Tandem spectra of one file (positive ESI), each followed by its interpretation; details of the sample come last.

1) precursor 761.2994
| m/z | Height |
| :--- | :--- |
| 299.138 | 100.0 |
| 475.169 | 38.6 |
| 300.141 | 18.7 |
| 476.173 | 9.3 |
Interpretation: [M+H]+ of C39H44N4O12; a weak lead is Bilirubin glucuronide, C=CC1=C(C)C(=Cc2[nH]c(Cc3[nH]c(C=C4NC(=O)C(C)=C4C=C)c(C)c3CCC(=O)O)c(CCC(=O)OC3OC(C(=O)O)C(O)C(O)C3O)c2C)NC1=O or something close to it. Likely class: Tetrapyrroles and derivatives. Estimated probability 0.53. Eluted at 342 s.
Fragment ions: 299.138 C14H21NO6+•
Possible structures for C39H44N4O12 [M+H]+ (probability): Bilirubin glucuronide, C=CC1=C(C)C(=Cc2[nH]c(Cc3[nH]c(C=C4NC(=O)C(C)=C4C=C)c(C)c3CCC(=O)O)c(CCC(=O)OC3OC(C(=O)O)C(O)C(O)C3O)c2C)NC1=O (0.23) | mono(glucosyluronic acid)bilirubin, C=CC1=C(C)C(=Cc2[nH]c(Cc3[nH]c(C=C4NC(=O)C(C)=C4C=C)c(C)c3CCC(=O)OC3OC(C(=O)O)C(O)C(O)C3O)c(CCC(=O)O)c2C)NC1=O (0.21) | C=CC1=C(C)C(=Cc2[nH]c(Cc3[nH]c(C=C4NC(=O)C(C)=C4C=C)c(C)c3CCC(=O)O)c(CCC(=O)OC3C(O)C(O)OC(C(=O)O)C3O)c2C)NC1=O (0.03) | C=CC1=C(C)C(=Cc2[nH]c(Cc3[nH]c(C=C4NC(=O)C(C)=C4C=C)c(C)c3CCC(=O)O)c(CCC(=O)OC3C(O)OC(C(=O)O)C(O)C3O)c2C)NC1=O (0.03) | something else (0.50)

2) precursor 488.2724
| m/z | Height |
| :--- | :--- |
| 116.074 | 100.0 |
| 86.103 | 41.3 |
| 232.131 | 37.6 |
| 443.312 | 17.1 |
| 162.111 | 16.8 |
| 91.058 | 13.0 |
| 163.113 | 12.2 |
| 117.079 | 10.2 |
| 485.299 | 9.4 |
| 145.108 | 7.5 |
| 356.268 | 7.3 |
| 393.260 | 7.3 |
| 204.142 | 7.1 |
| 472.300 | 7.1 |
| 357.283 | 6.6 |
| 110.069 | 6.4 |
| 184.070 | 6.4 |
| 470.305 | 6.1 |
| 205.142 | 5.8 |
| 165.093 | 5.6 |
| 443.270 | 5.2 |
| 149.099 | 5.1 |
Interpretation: Ion formula probably C26H38N3O6+. This scan alone may not settle the call. Some main peaks are unassigned, so the spectrum may be mixed. Eluted at 340 s.

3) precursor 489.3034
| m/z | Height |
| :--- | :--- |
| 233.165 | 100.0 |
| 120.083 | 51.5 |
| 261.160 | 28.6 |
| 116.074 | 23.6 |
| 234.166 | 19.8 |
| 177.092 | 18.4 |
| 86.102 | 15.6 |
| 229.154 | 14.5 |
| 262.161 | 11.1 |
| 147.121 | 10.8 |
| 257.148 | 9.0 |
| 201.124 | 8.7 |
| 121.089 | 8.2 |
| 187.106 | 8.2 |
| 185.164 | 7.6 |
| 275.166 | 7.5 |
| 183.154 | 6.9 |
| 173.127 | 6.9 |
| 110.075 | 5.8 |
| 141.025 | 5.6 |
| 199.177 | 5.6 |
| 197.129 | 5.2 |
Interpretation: Likely formula C26H40N4O5 ([M+H]+, ion C26H41N4O5+). Eluted at 277 s.

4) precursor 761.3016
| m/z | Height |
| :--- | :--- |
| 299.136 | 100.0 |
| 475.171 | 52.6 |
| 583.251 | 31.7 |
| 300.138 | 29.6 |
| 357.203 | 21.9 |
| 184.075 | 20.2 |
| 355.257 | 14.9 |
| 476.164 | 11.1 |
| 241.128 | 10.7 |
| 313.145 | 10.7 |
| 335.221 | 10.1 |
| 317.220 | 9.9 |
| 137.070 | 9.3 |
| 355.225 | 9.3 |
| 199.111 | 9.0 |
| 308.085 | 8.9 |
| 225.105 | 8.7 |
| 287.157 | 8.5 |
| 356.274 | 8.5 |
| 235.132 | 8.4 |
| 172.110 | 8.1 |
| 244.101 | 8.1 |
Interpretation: Ion formula probably C39H45N4O12+. This scan alone may not settle the call. Estimated probability 0.54. Eluted at 338 s.
Fragment ions: 184.075 C10H8N4+• | 241.128 C9H21O7+ | 287.157 C8H23N4O7+ | 317.220 C14H29N4O4+ | 335.221 C18H29N3O3+• | 355.225 C18H31N2O5+ | 357.203 C17H29N2O6+ | 475.171 C23H27N2O9+ | 583.251 C27H39N2O12+
Possible structures for C39H44N4O12 [M+H]+ (probability): Bilirubin glucuronide, C=CC1=C(C)C(=Cc2[nH]c(Cc3[nH]c(C=C4NC(=O)C(C)=C4C=C)c(C)c3CCC(=O)O)c(CCC(=O)OC3OC(C(=O)O)C(O)C(O)C3O)c2C)NC1=O (0.07) | mono(glucosyluronic acid)bilirubin, C=CC1=C(C)C(=Cc2[nH]c(Cc3[nH]c(C=C4NC(=O)C(C)=C4C=C)c(C)c3CCC(=O)OC3OC(C(=O)O)C(O)C(O)C3O)c(CCC(=O)O)c2C)NC1=O (0.07) | something else (0.86)

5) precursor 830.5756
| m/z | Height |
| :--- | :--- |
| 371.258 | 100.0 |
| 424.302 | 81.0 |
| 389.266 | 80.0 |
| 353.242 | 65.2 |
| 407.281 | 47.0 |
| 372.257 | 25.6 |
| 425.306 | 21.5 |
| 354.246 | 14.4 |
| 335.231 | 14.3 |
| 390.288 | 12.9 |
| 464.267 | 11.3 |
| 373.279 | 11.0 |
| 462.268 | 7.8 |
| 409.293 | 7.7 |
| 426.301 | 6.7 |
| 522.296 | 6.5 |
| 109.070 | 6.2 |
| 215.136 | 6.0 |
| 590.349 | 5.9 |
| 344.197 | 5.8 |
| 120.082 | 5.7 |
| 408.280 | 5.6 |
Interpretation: Ion formula probably C48H80NO10+. Another ion of the same compound would help confirm this. Estimated probability 0.54. Eluted at 315 s.
Fragment ions: 120.082 C8H10N+ | 371.258 C24H35O3+ | 373.279 C27H35N+• | 390.288 C20H40NO6+ | 407.281 C24H39O5+ | 424.302 C31H38N+ | 426.301 C27H40NO3+ | 464.267 C25H38NO7+

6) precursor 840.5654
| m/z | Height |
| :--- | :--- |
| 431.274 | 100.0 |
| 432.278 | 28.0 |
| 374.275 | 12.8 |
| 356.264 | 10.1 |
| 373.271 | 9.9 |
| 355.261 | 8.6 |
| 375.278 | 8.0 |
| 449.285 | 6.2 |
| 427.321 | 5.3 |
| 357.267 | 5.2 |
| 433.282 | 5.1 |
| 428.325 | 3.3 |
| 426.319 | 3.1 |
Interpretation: The ion is C48H80NaO10+. What was isolated is the M+1 isotope of that ion. Estimated probability 0.93. Eluted at 323 s.

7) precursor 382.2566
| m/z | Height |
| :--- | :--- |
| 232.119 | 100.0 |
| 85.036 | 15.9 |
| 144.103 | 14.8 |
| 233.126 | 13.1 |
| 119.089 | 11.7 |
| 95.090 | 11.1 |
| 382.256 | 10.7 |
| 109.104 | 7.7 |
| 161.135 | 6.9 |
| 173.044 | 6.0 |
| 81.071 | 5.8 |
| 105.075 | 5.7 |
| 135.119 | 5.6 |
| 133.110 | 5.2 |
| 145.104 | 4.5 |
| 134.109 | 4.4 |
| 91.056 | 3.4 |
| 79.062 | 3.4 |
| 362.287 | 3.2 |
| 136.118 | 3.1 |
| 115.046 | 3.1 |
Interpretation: A weak lead: CAR 14:3;O, C21H35NO5, [M+H]+. This scan alone may not settle the call. Estimated probability 0.54. Eluted at 317 s.
Fragment ions: 81.071 C6H9+ | 144.103 C7H14NO2+ | 173.044 C7H9O5+ | 232.119 C10H18NO5+ | 382.256 C21H36NO5+ precursor

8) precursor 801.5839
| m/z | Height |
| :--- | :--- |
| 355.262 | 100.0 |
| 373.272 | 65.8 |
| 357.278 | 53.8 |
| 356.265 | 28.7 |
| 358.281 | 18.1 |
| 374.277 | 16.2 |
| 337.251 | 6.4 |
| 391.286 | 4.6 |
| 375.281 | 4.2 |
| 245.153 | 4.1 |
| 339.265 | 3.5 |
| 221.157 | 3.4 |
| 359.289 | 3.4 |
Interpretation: Ion formula probably C48H81O9+. This scan alone may not settle the call. Eluted at 335 s.

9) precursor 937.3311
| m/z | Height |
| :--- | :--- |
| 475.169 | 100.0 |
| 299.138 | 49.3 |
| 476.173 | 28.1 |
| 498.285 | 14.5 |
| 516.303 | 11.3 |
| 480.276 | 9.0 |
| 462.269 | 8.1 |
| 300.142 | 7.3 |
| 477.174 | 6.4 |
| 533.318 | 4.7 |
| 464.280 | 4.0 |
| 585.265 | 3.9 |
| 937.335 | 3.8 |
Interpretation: [M+H]+ of C45H52N4O18; a weak lead is Bilirubin diglucuronide, C=CC1=C(C)C(=Cc2[nH]c(Cc3[nH]c(C=C4NC(=O)C(C)=C4C=C)c(C)c3CCC(=O)OC3OC(C(=O)O)C(O)C(O)C3O)c(CCC(=O)OC3OC(C(=O)O)C(O)C(O)C3O)c2C)NC1=O or something close to it. Likely class: Tetrapyrroles and derivatives. Estimated probability 0.52. Eluted at 303 s.
Fragment ions: 299.138 C14H21NO6+• | 480.276 C29H38NO5+ | 937.335 C45H53N4O18+ precursor
Possible structures for C45H52N4O18 [M+H]+ (probability): Bilirubin diglucuronide, C=CC1=C(C)C(=Cc2[nH]c(Cc3[nH]c(C=C4NC(=O)C(C)=C4C=C)c(C)c3CCC(=O)OC3OC(C(=O)O)C(O)C(O)C3O)c(CCC(=O)OC3OC(C(=O)O)C(O)C(O)C3O)c2C)NC1=O (0.30) | C=CC1=C(C)C(OC(=O)C2OC(O)C(O)C(O)C2O)=NC1=Cc1[nH]c(Cc2[nH]c(C=C3N=C(OC(=O)C4OC(O)C(O)C(O)C4O)C(C=C)=C3C)c(C)c2CCC(=O)O)c(CCC(=O)O)c1C (0.04) | something else (0.66)

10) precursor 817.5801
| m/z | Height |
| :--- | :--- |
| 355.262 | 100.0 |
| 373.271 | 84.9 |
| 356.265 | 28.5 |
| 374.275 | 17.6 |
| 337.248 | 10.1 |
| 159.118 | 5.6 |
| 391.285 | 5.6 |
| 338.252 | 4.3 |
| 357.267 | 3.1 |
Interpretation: The ion is C48H81O10+. This scan alone may not settle the call. Eluted at 299 s.

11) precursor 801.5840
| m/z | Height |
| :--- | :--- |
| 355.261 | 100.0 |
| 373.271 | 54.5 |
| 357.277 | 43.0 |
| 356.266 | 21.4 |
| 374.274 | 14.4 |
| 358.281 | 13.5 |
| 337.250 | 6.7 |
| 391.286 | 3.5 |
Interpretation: Ion formula probably C48H81O9+. This scan alone may not settle the call. Eluted at 333 s.

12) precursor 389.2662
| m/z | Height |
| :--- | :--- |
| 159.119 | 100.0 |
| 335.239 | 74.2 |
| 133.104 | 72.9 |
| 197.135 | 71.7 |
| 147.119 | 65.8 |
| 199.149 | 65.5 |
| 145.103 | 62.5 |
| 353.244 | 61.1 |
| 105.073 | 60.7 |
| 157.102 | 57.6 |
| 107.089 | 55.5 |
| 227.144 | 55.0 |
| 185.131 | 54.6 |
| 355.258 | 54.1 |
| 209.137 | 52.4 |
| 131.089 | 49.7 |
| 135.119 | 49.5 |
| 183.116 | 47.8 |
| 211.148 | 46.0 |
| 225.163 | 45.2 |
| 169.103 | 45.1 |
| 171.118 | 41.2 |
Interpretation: The ion is C24H37O4+. This scan alone may not settle the call. Some main peaks are unassigned, so the spectrum may be mixed. Eluted at 304 s.

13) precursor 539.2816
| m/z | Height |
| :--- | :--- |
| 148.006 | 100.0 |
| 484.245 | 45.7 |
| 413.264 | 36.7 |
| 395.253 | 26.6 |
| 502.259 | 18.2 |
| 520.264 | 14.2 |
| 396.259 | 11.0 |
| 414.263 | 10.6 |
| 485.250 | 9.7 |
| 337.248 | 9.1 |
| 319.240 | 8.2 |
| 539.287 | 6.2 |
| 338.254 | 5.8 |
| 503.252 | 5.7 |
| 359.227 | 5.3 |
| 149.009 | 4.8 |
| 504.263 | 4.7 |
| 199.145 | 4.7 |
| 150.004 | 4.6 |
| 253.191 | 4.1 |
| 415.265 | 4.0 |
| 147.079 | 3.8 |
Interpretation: Ion formula probably C26H45NNaO7S+. What was isolated is the M+1 isotope of that ion. Eluted at 284 s.

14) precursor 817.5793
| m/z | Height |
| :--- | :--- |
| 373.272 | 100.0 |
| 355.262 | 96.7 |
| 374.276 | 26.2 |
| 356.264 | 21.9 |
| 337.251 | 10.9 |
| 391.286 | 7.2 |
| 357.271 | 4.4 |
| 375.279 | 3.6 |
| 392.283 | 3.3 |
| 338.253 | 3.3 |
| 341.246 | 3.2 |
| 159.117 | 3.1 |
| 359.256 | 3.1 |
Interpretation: The ion is C48H81O10+. This scan alone may not settle the call. Eluted at 302 s.

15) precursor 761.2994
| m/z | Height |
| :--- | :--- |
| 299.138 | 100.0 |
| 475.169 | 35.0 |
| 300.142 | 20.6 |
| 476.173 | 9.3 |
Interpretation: [M+H]+ of C39H44N4O12; a weak lead is Bilirubin glucuronide, C=CC1=C(C)C(=Cc2[nH]c(Cc3[nH]c(C=C4NC(=O)C(C)=C4C=C)c(C)c3CCC(=O)O)c(CCC(=O)OC3OC(C(=O)O)C(O)C(O)C3O)c2C)NC1=O or something close to it. Likely class: Tetrapyrroles and derivatives. Estimated probability 0.53. Eluted at 343 s.
Fragment ions: 299.138 C14H21NO6+• | 475.169 C18H27N4O11+
Possible structures for C39H44N4O12 [M+H]+ (probability): Bilirubin glucuronide, C=CC1=C(C)C(=Cc2[nH]c(Cc3[nH]c(C=C4NC(=O)C(C)=C4C=C)c(C)c3CCC(=O)O)c(CCC(=O)OC3OC(C(=O)O)C(O)C(O)C3O)c2C)NC1=O (0.23) | mono(glucosyluronic acid)bilirubin, C=CC1=C(C)C(=Cc2[nH]c(Cc3[nH]c(C=C4NC(=O)C(C)=C4C=C)c(C)c3CCC(=O)OC3OC(C(=O)O)C(O)C(O)C3O)c(CCC(=O)O)c2C)NC1=O (0.21) | C=CC1=C(C)C(=Cc2[nH]c(Cc3[nH]c(C=C4NC(=O)C(C)=C4C=C)c(C)c3CCC(=O)O)c(CCC(=O)OC3C(O)C(O)OC(C(=O)O)C3O)c2C)NC1=O (0.03) | C=CC1=C(C)C(=Cc2[nH]c(Cc3[nH]c(C=C4NC(=O)C(C)=C4C=C)c(C)c3CCC(=O)O)c(CCC(=O)OC3C(O)OC(C(=O)O)C(O)C3O)c2C)NC1=O (0.03) | something else (0.50)

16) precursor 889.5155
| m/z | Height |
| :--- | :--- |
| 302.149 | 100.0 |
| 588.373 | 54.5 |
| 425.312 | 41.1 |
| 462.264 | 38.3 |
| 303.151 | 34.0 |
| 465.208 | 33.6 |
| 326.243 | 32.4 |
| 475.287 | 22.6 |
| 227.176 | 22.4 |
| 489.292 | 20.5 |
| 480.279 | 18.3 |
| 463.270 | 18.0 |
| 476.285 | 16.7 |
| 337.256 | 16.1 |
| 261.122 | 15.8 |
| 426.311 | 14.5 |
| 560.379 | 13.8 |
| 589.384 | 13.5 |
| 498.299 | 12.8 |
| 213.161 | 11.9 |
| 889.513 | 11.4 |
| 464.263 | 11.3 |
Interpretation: [M+H]+ of C47H68N8O9; a weak lead is CC(C)CC(N)C(=O)NC(CC(C)C)C(=O)NC(C(=O)NC(C(=O)NC(Cc1ccc(O)cc1)C(=O)N1CCCC1C(=O)NC(Cc1c[nH]c2ccccc12)C(=O)O)C(C)C)C(C)C or something close to it. Likely class: Polypeptides. This scan alone may not settle the call. Estimated probability 0.61. Eluted at 283 s.
Fragment ions: 213.161 C11H21N2O2+ | 227.176 C12H23N2O2+ | 261.122 C10H13N8O+ | 326.243 C15H30N6O2+• | 337.256 C13H33N6O4+ | 425.312 C21H45O8+ | 476.285 C19H38N7O7+ | 889.513 C47H69N8O9+ precursor
Possible structures for C47H68N8O9 [M+H]+ (probability): CC(C)CC(N)C(=O)NC(CC(C)C)C(=O)NC(C(=O)NC(C(=O)NC(Cc1ccc(O)cc1)C(=O)N1CCCC1C(=O)NC(Cc1c[nH]c2ccccc12)C(=O)O)C(C)C)C(C)C (0.61) | something else (0.39)

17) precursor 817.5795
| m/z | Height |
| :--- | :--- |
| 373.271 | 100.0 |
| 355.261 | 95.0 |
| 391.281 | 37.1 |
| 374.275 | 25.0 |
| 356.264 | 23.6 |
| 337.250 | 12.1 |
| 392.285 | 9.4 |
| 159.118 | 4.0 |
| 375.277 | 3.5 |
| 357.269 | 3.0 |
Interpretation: The ion is C48H81O10+. This scan alone may not settle the call. Eluted at 309 s.

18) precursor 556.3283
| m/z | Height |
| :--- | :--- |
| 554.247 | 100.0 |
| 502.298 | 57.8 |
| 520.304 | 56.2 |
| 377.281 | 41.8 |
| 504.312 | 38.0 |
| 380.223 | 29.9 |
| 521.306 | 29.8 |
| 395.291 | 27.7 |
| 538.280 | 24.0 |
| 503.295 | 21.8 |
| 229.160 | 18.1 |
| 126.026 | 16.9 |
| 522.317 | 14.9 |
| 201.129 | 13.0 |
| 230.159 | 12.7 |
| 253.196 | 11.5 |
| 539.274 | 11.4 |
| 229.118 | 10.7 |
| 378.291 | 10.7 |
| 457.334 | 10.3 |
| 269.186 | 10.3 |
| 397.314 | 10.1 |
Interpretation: Ion formula probably C29H50NO7S+. This scan alone may not settle the call. Eluted at 292 s.

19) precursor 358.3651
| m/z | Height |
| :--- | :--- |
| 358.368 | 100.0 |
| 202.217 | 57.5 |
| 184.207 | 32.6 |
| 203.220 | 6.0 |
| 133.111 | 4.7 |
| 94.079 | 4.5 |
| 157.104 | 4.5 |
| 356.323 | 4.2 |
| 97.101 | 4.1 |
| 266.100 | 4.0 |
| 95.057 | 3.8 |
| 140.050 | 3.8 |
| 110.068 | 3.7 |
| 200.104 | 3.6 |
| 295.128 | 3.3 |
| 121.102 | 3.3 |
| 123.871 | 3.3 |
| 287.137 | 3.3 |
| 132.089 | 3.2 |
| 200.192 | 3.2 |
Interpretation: Likely formula C22H48NO2 ([M]+, ion C22H48NO2+). This scan alone may not settle the call. Estimated probability 0.83. Eluted at 289 s.
Fragment ions: 97.101 C7H13+ | 121.102 C9H13+ | 184.207 C12H26N+ | 202.217 C12H28NO+ | 358.368 C22H48NO2+ precursor
Possible structures for C22H48NO2 [M]+ (probability): C[N+](C)(CCCCCCCCCCO)CCCCCCCCCCO (in silico) (0.17) | something else (0.83)

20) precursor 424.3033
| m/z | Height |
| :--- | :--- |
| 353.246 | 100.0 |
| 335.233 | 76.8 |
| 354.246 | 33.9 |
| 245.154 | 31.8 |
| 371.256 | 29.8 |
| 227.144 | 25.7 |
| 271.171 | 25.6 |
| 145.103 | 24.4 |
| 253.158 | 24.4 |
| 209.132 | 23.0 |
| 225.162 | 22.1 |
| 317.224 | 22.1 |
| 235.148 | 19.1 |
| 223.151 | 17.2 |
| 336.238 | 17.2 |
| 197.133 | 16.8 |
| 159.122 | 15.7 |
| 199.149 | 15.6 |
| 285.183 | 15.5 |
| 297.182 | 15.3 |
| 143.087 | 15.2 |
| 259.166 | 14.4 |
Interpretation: The ion is C24H42NO5+. This scan alone may not settle the call. Some main peaks are unassigned, so the spectrum may be mixed. Eluted at 304 s.

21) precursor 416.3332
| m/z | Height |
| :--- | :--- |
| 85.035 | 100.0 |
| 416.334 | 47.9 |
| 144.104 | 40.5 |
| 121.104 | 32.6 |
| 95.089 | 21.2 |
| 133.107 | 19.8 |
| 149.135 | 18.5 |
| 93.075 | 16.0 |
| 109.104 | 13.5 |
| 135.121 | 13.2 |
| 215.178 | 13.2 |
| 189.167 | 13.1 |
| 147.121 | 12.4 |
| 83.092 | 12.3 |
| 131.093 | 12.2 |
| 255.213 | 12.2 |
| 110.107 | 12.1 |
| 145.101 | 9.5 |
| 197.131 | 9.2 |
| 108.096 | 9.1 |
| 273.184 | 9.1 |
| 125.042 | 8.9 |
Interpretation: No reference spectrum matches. Formula: undetermined. Low-mass fragments fit 145.101 C11H13+. Eluted at 336 s.

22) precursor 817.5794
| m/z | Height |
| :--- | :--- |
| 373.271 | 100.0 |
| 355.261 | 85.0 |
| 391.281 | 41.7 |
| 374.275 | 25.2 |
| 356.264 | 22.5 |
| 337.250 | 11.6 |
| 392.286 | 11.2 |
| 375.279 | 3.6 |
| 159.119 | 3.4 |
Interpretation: The ion is C48H81O10+. This scan alone may not settle the call. Eluted at 308 s.

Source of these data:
Sample origin: Mus musculus
Mass spectrometer: maXis 4G
Treatment: taurocholic acid gavage
Material: ileum
Extract: methanol-water (7:3)
Project: Bile acids gavage experiment
MassIVE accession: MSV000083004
